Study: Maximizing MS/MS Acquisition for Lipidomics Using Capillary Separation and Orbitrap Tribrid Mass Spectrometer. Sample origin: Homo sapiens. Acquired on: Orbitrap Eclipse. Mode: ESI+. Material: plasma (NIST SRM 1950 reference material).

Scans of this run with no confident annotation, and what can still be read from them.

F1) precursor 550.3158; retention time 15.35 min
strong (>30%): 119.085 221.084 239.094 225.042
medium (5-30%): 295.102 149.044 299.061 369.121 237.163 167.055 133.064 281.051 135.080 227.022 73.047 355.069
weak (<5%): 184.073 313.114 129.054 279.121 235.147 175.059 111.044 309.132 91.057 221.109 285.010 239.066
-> Small ions: 135.080 C9H11O+, 119.085 C9H11+.

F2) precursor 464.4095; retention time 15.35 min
strong (>30%): 364.321 [C23H42NO2+ loss of C6H12O] 464.409 [precursor] 307.263 [C20H35O2+ loss of C9H19NO]
medium (5-30%): 324.289 [C20H38NO2+ loss of C9H16O] 62.060 [C2H8NO+] 142.086 [C7H12NO2+] 361.027 102.091 [C5H12NO+] 123.116 [C9H15+] 155.106 [C9H15O2+]
weak (<5%): 86.096 [C5H12N+] 73.047 81.070 [C6H9+] 85.065 102.127 71.085 84.081 88.112 343.015 95.085 184.168 266.063 144.843 57.070 176.795 274.746
-> Likely formula C29H53NO3 ([M+H]+, ion C29H54NO3+). (p = 0.78).
Structure candidates for C29H53NO3 [M+H]+, most likely first: CCCCCC=CCC=CCCCCCCCC(=O)OCCN1C(C)(C)CC(O)CC1(C)C (in silico), p=0.20; not listed, p=0.80

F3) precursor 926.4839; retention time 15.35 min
strong (>30%): 135.080 [C9H11O+] 191.106 [C12H15O2+]
medium (5-30%): 173.096 [C12H13O+] 325.180 [C21H25O3+] 107.049 [C7H7O+] 419.222 475.248 [C30H35O5+] 133.064 [C9H9O+] 161.096 [C11H13O+] 147.080 [C10H11O+] 323.164 [C21H23O3+] 457.239
weak (<5%): 267.138 [C18H19O2+] 159.080 209.116 285.148 189.091 741.376 105.069
-> Tentatively CC(C)(c1ccc(OCC(O)COc2ccc(C(C)(C)c3ccc(OCC4CO4)cc3)cc2)cc1)c1ccc(OCC(O)COc2ccc(C(C)(C)c3ccc(OCC4CO4)cc3)cc2)cc1 (C57H64O10, [M+NH4]+). Likely class: Benzene and substituted derivatives. (p = 0.65).
Structure candidates for C57H64O10 [M+NH4]+, most likely first: CC(C)(c1ccc(OCC(O)COc2ccc(C(C)(C)c3ccc(OCC4CO4)cc3)cc2)cc1)c1ccc(OCC(O)COc2ccc(C(C)(C)c3ccc(OCC4CO4)cc3)cc2)cc1, p=0.65; not listed, p=0.35
